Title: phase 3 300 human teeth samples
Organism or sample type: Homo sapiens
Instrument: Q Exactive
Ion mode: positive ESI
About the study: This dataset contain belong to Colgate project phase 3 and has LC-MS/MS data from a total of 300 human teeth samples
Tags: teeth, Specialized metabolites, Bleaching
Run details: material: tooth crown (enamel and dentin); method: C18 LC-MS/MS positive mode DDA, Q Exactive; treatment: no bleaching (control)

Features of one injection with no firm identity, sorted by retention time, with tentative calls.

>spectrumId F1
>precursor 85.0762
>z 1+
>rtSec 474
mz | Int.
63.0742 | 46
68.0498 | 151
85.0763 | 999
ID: Ion C4H9N2+, likely [M+H]+ of C4H8N2; structure open. A better scan would help confirm this. Confidence 0.74.
Fragment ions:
- 68.0498 C4H6N+
- 85.0763 C4H9N2+ (precursor)

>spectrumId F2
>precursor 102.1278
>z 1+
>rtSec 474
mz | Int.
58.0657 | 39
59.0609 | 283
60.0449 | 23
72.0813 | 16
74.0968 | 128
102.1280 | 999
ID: The ion is C6H16N+.

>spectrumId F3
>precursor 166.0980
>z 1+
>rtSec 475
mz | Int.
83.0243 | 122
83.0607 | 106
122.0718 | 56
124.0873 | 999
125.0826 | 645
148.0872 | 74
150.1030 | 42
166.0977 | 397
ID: Ion C8H12N3O+, likely [M+H]+ of C8H11N3O; structure open. Confidence 0.88.
Fragment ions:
- 83.0243 C3H3N2O+
- 83.0607 C4H7N2+
- 122.0718 C6H8N3+
- 124.0873 C6H10N3+
- 148.0872 C8H10N3+
- 166.0977 C8H12N3O+ (precursor)
Ranked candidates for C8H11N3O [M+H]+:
- N-(2,5-dimethylpyrimidin-4-yl)acetamide, CC(=O)Nc1nc(C)ncc1C (in silico): 0.09
- CC(=O)Nc1cnc(C)nc1C (in silico): 0.04
- CC(=O)Nc1nc(C)cnc1C (in silico): 0.04
- something else: 0.83

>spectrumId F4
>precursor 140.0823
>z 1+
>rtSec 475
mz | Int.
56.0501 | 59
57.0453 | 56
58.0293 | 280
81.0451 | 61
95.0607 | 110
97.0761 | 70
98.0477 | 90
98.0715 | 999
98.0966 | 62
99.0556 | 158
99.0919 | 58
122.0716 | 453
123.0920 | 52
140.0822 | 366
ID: Ion C6H10N3O+, likely [M+H]+ of C6H9N3O; structure open. Confidence 0.84.
Fragment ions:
- 56.0501 C3H6N+
- 57.0453 C2H5N2+
- 58.0293 C2H4NO+
- 81.0451 C4H5N2+
- 95.0607 C5H7N2+
- 97.0761 C5H9N2+
- 98.0715 C4H8N3+
- 99.0556 C4H7N2O+
- 122.0716 C6H8N3+
- 140.0822 C6H10N3O+ (precursor)

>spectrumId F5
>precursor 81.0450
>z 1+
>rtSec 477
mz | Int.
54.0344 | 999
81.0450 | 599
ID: Ion C4H5N2+, likely [M+H]+ of C4H4N2; structure open. A better scan would help confirm this. Confidence 0.85.
Fragment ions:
- 54.0344 C3H4N+
- 81.0450 C4H5N2+ (precursor)
Ranked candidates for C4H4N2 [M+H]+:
- Pyrimidine, c1cncnc1: 0.27
- Pyrazine, c1cnccn1: 0.20
- Pyridazine, c1ccnnc1: 0.07
- something else: 0.46

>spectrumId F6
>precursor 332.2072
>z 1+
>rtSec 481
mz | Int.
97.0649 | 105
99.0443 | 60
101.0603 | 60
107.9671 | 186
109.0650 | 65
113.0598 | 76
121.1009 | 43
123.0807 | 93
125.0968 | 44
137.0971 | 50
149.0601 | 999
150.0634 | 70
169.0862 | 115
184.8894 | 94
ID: Ion C16H30NO6+, likely [M+NH4]+ of C16H26O6; structure open. A better scan would help confirm this. Confidence 0.81.
Fragment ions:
- 97.0649 C6H9O+
- 99.0443 C5H7O2+
- 101.0603 C5H9O2+
- 109.0650 C7H9O+
- 113.0598 C6H9O2+
- 121.1009 C9H13+
- 123.0807 C8H11O+
- 125.0968 C8H13O+
- 137.0971 C9H13O+
- 149.0601 C9H9O2+
- 169.0862 C9H13O3+

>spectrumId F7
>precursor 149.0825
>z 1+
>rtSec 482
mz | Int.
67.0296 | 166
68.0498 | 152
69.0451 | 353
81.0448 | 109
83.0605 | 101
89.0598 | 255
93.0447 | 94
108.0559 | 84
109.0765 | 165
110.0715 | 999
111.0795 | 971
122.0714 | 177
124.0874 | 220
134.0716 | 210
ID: Ion formula probably C7H9N4+. Confidence 0.90.
Fragment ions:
- 67.0296 C3H3N2+
- 68.0498 C4H6N+
- 69.0451 C3H5N2+
- 81.0448 C4H5N2+
- 83.0605 C4H7N2+
- 93.0447 C5H5N2+
- 108.0559 C5H6N3+
- 109.0765 C6H9N2+
- 110.0715 C5H8N3+
- 122.0714 C6H8N3+

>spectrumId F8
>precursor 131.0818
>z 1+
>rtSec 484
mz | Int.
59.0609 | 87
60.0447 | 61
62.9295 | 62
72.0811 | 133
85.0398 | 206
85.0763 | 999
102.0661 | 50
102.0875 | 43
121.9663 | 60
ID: Ion C5H11N2O2+, likely [M+H]+ of C5H10N2O2; structure open. Class: Carboxylic acids and derivatives. Confidence 0.85.
Fragment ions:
- 59.0609 C2H7N2+
- 60.0447 C2H6NO+
- 72.0811 C4H10N+
- 85.0398 C3H5N2O+
- 85.0763 C4H9N2+
Ranked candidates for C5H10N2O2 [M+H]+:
- O=C(O)C1CCCNN1: 0.20
- 1-amino-l-proline, NN1CCCC1C(=O)O: 0.06
- piperazine-2-carboxylic acid, O=C(O)C1CNCCN1: 0.05
- something else: 0.69
